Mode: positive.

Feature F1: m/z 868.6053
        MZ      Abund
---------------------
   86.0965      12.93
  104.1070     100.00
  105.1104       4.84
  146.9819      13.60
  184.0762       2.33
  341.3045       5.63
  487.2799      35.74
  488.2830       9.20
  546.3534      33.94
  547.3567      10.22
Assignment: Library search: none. No confident formula. Fragments with one fitting formula: 104.1070 C5H14NO+, 86.0965 C5H12N+. Commonly read as 104.1070 (choline), though other structures fit. Retention time: 259 s.

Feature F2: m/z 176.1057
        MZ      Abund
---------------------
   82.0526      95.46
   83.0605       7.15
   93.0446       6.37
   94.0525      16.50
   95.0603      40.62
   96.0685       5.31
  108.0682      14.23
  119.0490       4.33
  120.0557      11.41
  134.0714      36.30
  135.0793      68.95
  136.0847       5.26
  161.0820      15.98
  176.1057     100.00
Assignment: Ion formula probably C11H14NO+. This spectrum alone may not be enough to confirm it. Retention time: 239 s.

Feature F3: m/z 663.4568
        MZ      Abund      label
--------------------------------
  104.1078       4.12
  184.0760       7.12
  325.2130      21.92 C20H30NaO2+
  326.2211       2.12
  343.1852       3.83
  343.2242     100.00 C20H32NaO3+
  344.2277      27.15
Assignment: A weak lead: FA 20:4;O, C20H32O3, [2M+Na]+. Another ion of the same compound would help confirm this. (p = 0.59). Retention time: 242 s.

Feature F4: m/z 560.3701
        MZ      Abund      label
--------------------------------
   86.0965      16.48  C5H12N+
  104.1071     100.00 C5H14NO+
  105.1104       5.82
  146.9820      15.83 C2H5NaO4P+
  355.3204       5.11 C22H43O3+
  501.2958      26.78 C24H47NaO7P+ loss of C3H9N
  502.2991       8.65
  560.3688       8.04 C27H56NNaO7P+ (precursor)
Assignment: A weak lead: LPC 19:0, C27H56NO7P, [M+Na]+. (p = 0.50). Retention time: 267 s.

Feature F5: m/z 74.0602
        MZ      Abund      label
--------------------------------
   56.0499      39.62 C3H6N+ loss of H2O
   57.0339       5.40 C3H5O+ loss of NH3
   57.0451       4.52
   57.0533       1.77
   58.0291       4.71 C2H4NO+ loss of CH4
   74.0603     100.00 C3H8NO+ (precursor)
Assignment: Likely formula C3H7NO ([M+H]+, ion C3H8NO+). (p = 0.96). Retention time: 248 s.
Chance of each structure for C3H7NO [M+H]+: 42% Aminoacetone, CC(=O)CN | 6% Acetone oxime, CC(C)=NO | 3% N-Methylacetamide, CNC(C)=O | 3% 3-Aminopropanal, NCCC=O | 46% none of these

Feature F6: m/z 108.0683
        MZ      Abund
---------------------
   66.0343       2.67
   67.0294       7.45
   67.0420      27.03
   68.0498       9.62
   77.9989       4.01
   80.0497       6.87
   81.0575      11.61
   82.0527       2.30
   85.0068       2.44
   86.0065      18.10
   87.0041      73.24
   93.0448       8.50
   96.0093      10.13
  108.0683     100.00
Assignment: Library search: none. No confident formula. Precursor loses HCN to 81.0575. Fragments with one fitting formula: 93.0448 C5H5N2+, 80.0497 C5H6N+, 68.0498 C4H6N+, 67.0294 C3H3N2+. Retention time: 265 s.

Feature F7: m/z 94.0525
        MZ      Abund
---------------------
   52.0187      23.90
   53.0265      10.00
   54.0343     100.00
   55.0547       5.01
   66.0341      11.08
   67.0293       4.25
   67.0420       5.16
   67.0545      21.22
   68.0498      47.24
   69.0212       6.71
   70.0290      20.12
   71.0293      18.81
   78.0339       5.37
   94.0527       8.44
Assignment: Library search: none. No confident formula. Fragments with one fitting formula: 78.0339 C5H4N+, 66.0341 C4H4N+, 54.0343 C3H4N+, 52.0187 C3H2N+. Retention time: 241 s.

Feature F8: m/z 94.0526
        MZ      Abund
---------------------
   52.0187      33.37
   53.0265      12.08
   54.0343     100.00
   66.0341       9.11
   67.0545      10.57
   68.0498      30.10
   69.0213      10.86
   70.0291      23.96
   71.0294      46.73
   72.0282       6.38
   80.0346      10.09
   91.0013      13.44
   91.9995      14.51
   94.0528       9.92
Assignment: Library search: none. No confident formula. Fragments with one fitting formula: 66.0341 C4H4N+, 54.0343 C3H4N+, 52.0187 C3H2N+. Retention time: 262 s.

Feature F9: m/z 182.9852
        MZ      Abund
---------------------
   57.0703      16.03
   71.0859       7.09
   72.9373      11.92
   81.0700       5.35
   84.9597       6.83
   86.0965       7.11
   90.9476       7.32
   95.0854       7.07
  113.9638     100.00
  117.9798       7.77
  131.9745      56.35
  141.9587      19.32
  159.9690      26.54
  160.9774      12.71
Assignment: Likely inorganic or metal-containing ion. (p = 0.80). Retention time: 250 s.

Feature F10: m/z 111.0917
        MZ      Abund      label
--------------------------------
   68.0498       8.45 C4H6N+ loss of C2H5N
   69.0450       9.86 C3H5N2+ loss of C3H6
   70.0528      31.67
   70.0654      32.98 C4H8N+ loss of C2H3N
   71.0368      13.66
   71.0606       7.97 C3H7N2+ loss of C3H4
   83.0604      27.91 C4H7N2+ loss of C2H4
   84.0808       9.00 C5H10N+ loss of HCN
   87.0040      37.67
   88.0042      31.37
   89.0019      17.13
   97.0095      21.12
   98.0082      11.90
  111.0917     100.00 C6H11N2+ (precursor)
Assignment: The ion is C6H11N2+. (p = 1.00). Retention time: 254 s.

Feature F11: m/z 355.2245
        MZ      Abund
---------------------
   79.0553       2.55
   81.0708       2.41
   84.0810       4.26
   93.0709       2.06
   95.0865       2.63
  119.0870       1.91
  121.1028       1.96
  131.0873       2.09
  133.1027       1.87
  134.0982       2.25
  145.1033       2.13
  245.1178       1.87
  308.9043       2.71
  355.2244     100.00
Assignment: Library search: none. No confident formula. Fragments with one fitting formula: 95.0865 C7H11+, 93.0709 C7H9+, 84.0810 C5H10N+, 81.0708 C6H9+, 79.0553 C6H7+. Commonly read as 84.0810 (lysine or pipecolate immonium), though other structures fit. Retention time: 266 s.

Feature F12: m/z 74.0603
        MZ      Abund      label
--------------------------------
   56.0500      40.41 C3H6N+ loss of H2O
   57.0340       5.62 C3H5O+ loss of NH3
   57.0452       4.71
   57.0533       1.66
   58.0292       4.71 C2H4NO+ loss of CH4
   74.0603     100.00 C3H8NO+ (precursor)
Assignment: Likely formula C3H7NO ([M+H]+, ion C3H8NO+). (p = 0.96). Retention time: 258 s.
Chance of each structure for C3H7NO [M+H]+: 42% Aminoacetone, CC(=O)CN | 6% Acetone oxime, CC(C)=NO | 3% N-Methylacetamide, CNC(C)=O | 3% 3-Aminopropanal, NCCC=O | 46% none of these

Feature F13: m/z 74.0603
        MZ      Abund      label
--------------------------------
   56.0500      37.70 C3H6N+ loss of H2O
   57.0340       4.92 C3H5O+ loss of NH3
   57.0452       4.56
   57.0533       1.82
   58.0292       3.90 C2H4NO+ loss of CH4
   74.0603     100.00 C3H8NO+ (precursor)
Assignment: Likely formula C3H7NO ([M+H]+, ion C3H8NO+). (p = 0.96). Retention time: 269 s.
Chance of each structure for C3H7NO [M+H]+: 42% Aminoacetone, CC(=O)CN | 6% Acetone oxime, CC(C)=NO | 3% N-Methylacetamide, CNC(C)=O | 3% 3-Aminopropanal, NCCC=O | 46% none of these

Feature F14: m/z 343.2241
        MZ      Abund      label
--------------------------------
   67.0551       2.62    C5H7+
   69.0707       2.14    C5H9+
   81.0702       5.14    C6H9+
   95.0855       3.44   C7H11+
  105.0707       2.55    C8H9+
  109.1023       2.48
  131.0874       2.69
  184.0734       9.27
  264.2682       5.30
  303.2356       2.28
  325.1782       2.51
  325.2133      46.88 C20H30NaO2+ loss of H2O
  326.2160      15.34
  343.2241     100.00 C20H32NaO3+ (precursor)
Assignment: A weak lead: FA 20:4;O, C20H32O3, [M+Na]+. (p = 0.64). Retention time: 241 s.

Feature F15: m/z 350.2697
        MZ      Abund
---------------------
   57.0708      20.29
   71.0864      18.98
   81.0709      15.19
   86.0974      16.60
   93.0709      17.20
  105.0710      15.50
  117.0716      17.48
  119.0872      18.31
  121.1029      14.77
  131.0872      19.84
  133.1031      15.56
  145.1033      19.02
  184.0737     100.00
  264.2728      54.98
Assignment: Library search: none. No confident formula. Fragments with one fitting formula: 93.0709 C7H9+, 86.0974 C5H12N+, 81.0709 C6H9+, 71.0864 C5H11+, 57.0708 C4H9+. Retention time: 266 s.

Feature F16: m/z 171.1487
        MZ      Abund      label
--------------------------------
   55.0551       8.39 C4H7+ loss of C5H12N2O
   72.0446      50.10 C3H6NO+ loss of C6H13N
   72.0810      21.28 C4H10N+ loss of C5H9NO
   83.0856      15.41 C6H11+ loss of C3H8N2O
   89.0709      81.69 C3H9N2O+ loss of C6H10
  111.0918      21.64 C6H11N2+ loss of C3H8O
  113.0723       8.15
  113.1075      11.40 C6H13N2+ loss of C3H6O
  130.9680       8.23
  148.9777      24.37
  149.9423      12.67
  154.1361      12.44
  156.1134       9.33
  171.1491     100.00 C9H19N2O+ (precursor)
Assignment: [M+H]+ of C9H18N2O; best candidate, uncertain: 3-Cyclohexyl-1,1-dimethylurea, CN(C)C(=O)NC1CCCCC1. (p = 0.55). Retention time: 247 s.
Chance of each structure for C9H18N2O [M+H]+: 55% 3-Cyclohexyl-1,1-dimethylurea, CN(C)C(=O)NC1CCCCC1 | 45% none of these

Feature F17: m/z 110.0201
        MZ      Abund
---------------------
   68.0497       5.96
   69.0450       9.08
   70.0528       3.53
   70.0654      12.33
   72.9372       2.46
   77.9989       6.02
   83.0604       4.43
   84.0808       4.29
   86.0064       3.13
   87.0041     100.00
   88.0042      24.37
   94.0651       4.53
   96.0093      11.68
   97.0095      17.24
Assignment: Probably not a sample metabolite as such: magnesium adduct ion, MgC2H4N3O+. This scan alone may not settle the call. (p = 0.89). Retention time: 256 s.

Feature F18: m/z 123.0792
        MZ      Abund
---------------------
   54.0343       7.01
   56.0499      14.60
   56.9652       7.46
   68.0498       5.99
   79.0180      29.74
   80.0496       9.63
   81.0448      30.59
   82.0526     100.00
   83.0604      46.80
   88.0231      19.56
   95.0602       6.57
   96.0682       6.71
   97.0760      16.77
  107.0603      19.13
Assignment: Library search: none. No confident formula. Fragments with one fitting formula: 107.0603 C6H7N2+, 95.0602 C5H7N2+, 83.0604 C4H7N2+, 81.0448 C4H5N2+, 80.0496 C5H6N+, 79.0180 C5H3O+, 68.0498 C4H6N+, 56.0499 C3H6N+, 54.0343 C3H4N+. Retention time: 242 s.

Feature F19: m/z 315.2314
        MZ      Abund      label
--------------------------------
   81.0700      32.52    C6H9+
   91.0542      49.49    C7H7+
   93.0699      34.23    C7H9+
  105.0700      40.38    C8H9+
  117.0699      45.00 C9H9+ loss of C12H22O2
  119.0857      49.88 C9H11+ loss of C12H20O2
  121.1013      30.66 C9H13+ loss of C12H18O2
  131.0857      61.91 C10H11+ loss of C11H20O2
  133.1014      70.80 C10H13+ loss of C11H18O2
  145.1013      62.60 C11H13+ loss of C10H18O2
  159.1168      63.04 C12H15+ loss of C9H16O2
  173.1326      43.73 C13H17+ loss of C8H14O2
  283.2050      31.79 C20H27O+ loss of CH4O
  315.2314     100.00 C21H31O2+ (precursor)
Assignment: A weak lead: FA 20:5;O methyl ester, C21H32O3, [M+H-H2O]+. (p = 0.68). Retention time: 265 s.

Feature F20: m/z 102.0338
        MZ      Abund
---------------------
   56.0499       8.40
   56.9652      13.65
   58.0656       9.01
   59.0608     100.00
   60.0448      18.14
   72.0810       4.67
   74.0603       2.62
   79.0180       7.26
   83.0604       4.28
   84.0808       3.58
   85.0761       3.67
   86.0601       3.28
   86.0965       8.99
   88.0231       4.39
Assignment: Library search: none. No confident formula. Retention time: 243 s.

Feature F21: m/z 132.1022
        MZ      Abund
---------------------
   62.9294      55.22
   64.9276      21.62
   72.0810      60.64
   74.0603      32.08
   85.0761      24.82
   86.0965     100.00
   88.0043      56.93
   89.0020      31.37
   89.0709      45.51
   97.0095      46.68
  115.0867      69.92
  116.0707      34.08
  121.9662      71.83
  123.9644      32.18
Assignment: Likely formula C6H13NO2 ([M+H]+, ion C6H14NO2+). Much of the strong signal is not assigned to this ion. Retention time: 249 s.

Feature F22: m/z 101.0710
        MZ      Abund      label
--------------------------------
   55.0547       2.66
   56.0499      12.43 C3H6N+ loss of CH3NO
   56.9652      14.20
   58.0656       7.54 C3H8N+ loss of HNCO
   59.0608     100.00 C2H7N2+ loss of C2H2O
   60.0448      27.03 C2H6NO+ loss of C2H3N
   72.0810       7.93
   74.0602       3.28
   79.0180       8.01
   83.0604       7.97 C4H7N2+ loss of H2O
   84.0444       2.51
   84.0808       5.59
   88.0231       4.67
  101.0709      18.26 C4H9N2O+ (precursor)
Assignment: Likely formula C4H8N2O ([M+H]+, ion C4H9N2O+). (p = 0.77). Retention time: 240 s.
Chance of each structure for C4H8N2O [M+H]+: 15% N-(1-aminoethenyl)acetamide, C=C(N)NC(C)=O | 7% N-(methyliminomethyl)acetamide, CN=CNC(C)=O | 78% none of these

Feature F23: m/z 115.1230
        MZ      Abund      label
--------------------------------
   55.0547      13.57 C4H7+ loss of C2H8N2
   56.0499       7.48 C3H6N+ loss of C3H9N
   58.0655       6.68 C3H8N+ loss of C3H7N
   70.0654      63.23 C4H8N+ loss of C2H7N
   72.0810     100.00 C4H10N+ loss of C2H5N
   73.0762       8.48 C3H9N2+ loss of C3H6
   74.0602       9.97
   75.0555       8.33
   91.9995      12.56
   92.9990      12.93
   97.0759       9.05
   98.0600      14.66
   98.0964      11.30 C6H12N+ loss of NH3
  115.1230       6.68 C6H15N2+ (precursor)
Assignment: Likely formula C6H14N2 ([M+H]+, ion C6H15N2+). (p = 0.89). Retention time: 244 s.

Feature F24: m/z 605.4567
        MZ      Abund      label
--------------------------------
   67.0545      77.25    C5H7+
   69.0701      48.58    C5H9+
   79.0543      40.97    C6H7+
   81.0700     100.00    C6H9+
   91.0541      41.36    C7H7+
   93.0699      76.61    C7H9+
   95.0855      79.69   C7H11+
  105.0699      50.20    C8H9+
  107.0855      45.51   C8H11+
  119.0856      50.54   C9H11+
  121.1012      40.41   C9H13+
  131.0857      65.43  C10H11+
  169.1011      34.11  C13H13+
  605.4562      59.62 C40H61O4+ (precursor)
Assignment: Ion formula probably C40H61O4+. Retention time: 241 s.

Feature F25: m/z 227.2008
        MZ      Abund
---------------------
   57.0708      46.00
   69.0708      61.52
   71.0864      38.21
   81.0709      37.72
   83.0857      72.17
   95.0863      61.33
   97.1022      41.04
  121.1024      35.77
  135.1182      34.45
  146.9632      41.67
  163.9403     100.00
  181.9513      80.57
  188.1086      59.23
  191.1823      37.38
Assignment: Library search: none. No confident formula. Fragments with one fitting formula: 97.1022 C7H13+, 95.0863 C7H11+, 83.0857 C6H11+, 81.0709 C6H9+, 71.0864 C5H11+, 69.0708 C5H9+, 57.0708 C4H9+. Retention time: 266 s.

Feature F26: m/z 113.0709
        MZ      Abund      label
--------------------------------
   54.0343      13.67 C3H4N+ loss of C2H5NO
   68.0497       8.50 C4H6N+ loss of CH3NO
   70.0528      23.34
   70.0654      40.72 C4H8N+ loss of HNCO
   71.0368       9.28
   71.0605      11.87 C3H7N2+ loss of C2H2O
   72.0810      24.19
   72.9373      29.71
   83.0604     100.00 C4H7N2+ loss of CH2O
   90.9476      11.99
   91.0011      48.00
   91.9994      11.08
   96.0807      33.01
  113.0711      16.98 C5H9N2O+ (precursor)
Assignment: Likely formula C5H8N2O ([M+H]+, ion C5H9N2O+). (p = 0.85). Retention time: 252 s.

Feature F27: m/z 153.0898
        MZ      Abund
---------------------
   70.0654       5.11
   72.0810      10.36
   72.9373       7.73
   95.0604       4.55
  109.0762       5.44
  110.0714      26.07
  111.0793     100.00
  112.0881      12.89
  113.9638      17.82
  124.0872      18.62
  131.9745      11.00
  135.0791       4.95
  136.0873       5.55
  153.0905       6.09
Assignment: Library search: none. No confident formula. Precursor loses C2H2O to 111.0793. Fragments with one fitting formula: 109.0762 C6H9N2+, 72.0810 C4H10N+. Retention time: 260 s.

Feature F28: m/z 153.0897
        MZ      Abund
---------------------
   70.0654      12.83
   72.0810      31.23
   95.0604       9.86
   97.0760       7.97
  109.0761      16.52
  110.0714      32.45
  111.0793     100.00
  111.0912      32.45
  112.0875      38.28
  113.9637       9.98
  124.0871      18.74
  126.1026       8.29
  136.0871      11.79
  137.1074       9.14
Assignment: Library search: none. No confident formula. Precursor loses C2H2O to 111.0793. Fragments with one fitting formula: 111.0912 C6H11N2+, 109.0761 C6H9N2+, 97.0760 C5H9N2+, 95.0604 C5H7N2+, 72.0810 C4H10N+. Retention time: 239 s.

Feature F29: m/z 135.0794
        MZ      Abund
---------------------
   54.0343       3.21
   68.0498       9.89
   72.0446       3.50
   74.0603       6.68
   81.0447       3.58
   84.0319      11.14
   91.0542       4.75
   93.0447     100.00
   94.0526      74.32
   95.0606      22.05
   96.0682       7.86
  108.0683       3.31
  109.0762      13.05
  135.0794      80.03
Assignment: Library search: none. No confident formula. Fragments with one fitting formula: 95.0606 C5H7N2+, 93.0447 C5H5N2+, 68.0498 C4H6N+. Retention time: 243 s.

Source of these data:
Source: Mus musculus
Instrument: Q-Exactive
Preparation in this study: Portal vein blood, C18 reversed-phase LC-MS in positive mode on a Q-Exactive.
Treatment: air (control)
Method: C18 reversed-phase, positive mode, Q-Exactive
Material: portal vein blood
Latitude and longitude as deposited: 32.84 N, 117.26 W
Medium: high-fat diet
Genotype: LDLR knockout
Time: 8 weeks
Project: Mouse Blood Metabolites
MassIVE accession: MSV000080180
